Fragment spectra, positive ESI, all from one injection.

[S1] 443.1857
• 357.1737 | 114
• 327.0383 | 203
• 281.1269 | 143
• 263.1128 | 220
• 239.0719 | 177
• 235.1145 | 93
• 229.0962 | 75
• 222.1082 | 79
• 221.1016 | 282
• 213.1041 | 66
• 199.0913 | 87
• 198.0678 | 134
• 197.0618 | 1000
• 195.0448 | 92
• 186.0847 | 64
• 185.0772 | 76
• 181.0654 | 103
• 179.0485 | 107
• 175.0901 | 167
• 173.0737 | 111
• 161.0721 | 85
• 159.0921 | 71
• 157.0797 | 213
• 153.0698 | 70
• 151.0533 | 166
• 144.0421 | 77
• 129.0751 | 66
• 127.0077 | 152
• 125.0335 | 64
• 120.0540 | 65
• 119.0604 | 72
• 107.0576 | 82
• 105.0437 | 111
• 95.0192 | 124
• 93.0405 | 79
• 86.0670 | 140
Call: By mass alone: 159.0921 C10H11N2+, 119.0604 C7H7N2+. Tentative formulas, best first: C19H28N6NaO3S+ (87% of fragment height). RT 2.8 min.

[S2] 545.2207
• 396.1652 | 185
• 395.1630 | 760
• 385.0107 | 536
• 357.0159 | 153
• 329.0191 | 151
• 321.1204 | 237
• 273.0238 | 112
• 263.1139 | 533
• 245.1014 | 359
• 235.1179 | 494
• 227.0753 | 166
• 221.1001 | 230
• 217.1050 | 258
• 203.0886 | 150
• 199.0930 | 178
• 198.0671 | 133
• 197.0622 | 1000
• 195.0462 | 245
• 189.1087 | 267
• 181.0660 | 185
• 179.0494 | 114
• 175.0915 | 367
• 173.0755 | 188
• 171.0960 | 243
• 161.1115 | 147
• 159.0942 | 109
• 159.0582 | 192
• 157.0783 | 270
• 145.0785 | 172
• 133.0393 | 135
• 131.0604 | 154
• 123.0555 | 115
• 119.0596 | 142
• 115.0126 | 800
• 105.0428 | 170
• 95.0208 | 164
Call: By mass alone: 131.0604 C8H7N2+, 123.0555 C6H7N2O+, 119.0596 C7H7N2+. RT 2.8 min.

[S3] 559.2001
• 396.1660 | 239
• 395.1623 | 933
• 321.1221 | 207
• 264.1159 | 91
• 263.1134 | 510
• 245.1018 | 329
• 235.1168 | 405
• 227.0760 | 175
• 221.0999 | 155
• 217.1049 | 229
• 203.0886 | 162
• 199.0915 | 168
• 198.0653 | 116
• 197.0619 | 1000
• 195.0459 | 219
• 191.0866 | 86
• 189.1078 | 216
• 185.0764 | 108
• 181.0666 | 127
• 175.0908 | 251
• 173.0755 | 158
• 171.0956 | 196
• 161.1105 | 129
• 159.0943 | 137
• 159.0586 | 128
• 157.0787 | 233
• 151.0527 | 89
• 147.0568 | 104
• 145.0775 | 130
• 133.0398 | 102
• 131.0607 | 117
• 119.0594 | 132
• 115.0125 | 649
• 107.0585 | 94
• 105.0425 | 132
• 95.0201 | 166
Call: By mass alone: 131.0607 C8H7N2+. RT 2.9 min.

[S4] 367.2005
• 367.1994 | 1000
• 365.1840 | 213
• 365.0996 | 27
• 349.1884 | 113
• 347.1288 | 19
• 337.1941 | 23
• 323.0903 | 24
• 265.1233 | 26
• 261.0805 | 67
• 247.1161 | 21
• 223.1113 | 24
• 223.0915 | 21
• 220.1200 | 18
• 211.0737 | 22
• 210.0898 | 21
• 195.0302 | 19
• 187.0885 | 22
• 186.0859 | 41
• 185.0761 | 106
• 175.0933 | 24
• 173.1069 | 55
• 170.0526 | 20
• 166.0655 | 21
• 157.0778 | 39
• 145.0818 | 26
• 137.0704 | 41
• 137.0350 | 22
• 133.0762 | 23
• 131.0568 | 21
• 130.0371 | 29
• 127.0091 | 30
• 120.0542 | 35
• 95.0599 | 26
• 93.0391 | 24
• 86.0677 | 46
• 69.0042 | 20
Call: Ion formula probably C22H27N2O3+. A better scan would help confirm this. RT 2.9 min.

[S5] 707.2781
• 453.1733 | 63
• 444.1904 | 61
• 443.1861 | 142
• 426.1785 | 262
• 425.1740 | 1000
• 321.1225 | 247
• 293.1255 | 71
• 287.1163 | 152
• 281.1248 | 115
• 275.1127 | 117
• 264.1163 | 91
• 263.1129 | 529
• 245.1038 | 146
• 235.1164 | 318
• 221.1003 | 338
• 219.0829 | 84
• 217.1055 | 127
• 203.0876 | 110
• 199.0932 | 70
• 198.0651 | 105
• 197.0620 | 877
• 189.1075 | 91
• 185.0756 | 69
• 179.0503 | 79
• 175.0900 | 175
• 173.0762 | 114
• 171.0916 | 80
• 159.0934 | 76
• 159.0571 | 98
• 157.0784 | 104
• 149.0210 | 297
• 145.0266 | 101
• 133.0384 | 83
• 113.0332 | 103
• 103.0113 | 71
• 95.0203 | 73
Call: By mass alone: 171.0916 C11H11N2+. RT 3.1 min.

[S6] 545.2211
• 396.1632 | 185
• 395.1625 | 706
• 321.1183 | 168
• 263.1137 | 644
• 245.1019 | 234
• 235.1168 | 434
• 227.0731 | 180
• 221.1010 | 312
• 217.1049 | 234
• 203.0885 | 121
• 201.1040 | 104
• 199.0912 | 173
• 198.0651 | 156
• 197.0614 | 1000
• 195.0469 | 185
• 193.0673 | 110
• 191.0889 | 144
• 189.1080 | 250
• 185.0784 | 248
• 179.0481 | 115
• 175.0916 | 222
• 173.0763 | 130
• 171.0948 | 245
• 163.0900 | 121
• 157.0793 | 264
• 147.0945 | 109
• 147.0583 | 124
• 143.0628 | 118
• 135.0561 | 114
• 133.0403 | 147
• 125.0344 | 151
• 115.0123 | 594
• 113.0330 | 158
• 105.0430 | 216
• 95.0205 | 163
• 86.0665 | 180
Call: By mass alone: 125.0344 C5H5N2O2+. RT 3.2 min.

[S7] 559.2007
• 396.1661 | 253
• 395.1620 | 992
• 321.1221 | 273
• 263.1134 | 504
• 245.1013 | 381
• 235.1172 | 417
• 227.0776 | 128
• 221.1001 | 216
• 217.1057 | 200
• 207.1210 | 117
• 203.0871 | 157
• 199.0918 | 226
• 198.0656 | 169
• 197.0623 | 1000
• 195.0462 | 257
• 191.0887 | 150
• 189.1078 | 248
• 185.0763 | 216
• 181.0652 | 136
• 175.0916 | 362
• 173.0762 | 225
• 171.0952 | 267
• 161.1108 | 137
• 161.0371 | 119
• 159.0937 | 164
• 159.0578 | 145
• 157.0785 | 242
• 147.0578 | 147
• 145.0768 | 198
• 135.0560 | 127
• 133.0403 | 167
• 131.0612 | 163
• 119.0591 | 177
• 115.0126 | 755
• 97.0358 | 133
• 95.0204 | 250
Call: Unassigned. RT 3.3 min.

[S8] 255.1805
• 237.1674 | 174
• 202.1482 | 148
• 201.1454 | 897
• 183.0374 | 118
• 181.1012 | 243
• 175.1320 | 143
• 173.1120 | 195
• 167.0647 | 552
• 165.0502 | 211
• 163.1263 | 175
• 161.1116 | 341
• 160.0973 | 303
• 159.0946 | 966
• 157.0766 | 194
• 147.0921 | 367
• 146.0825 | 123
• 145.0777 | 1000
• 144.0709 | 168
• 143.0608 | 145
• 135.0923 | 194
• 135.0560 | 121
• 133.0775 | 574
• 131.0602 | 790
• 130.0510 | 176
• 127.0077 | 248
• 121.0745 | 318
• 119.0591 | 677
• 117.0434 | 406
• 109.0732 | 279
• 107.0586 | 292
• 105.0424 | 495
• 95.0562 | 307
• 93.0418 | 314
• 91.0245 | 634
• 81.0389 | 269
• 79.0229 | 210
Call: No annotation. RT 3.5 min.

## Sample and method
Organism: Butyriboletus autumniregius
Mass spectrometer: impact HD
Material: mushroom fruiting body tissue
Extract: methanol
Setting: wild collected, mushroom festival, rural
Data set: Mount Pisgah Mushrooms 2019 Samples
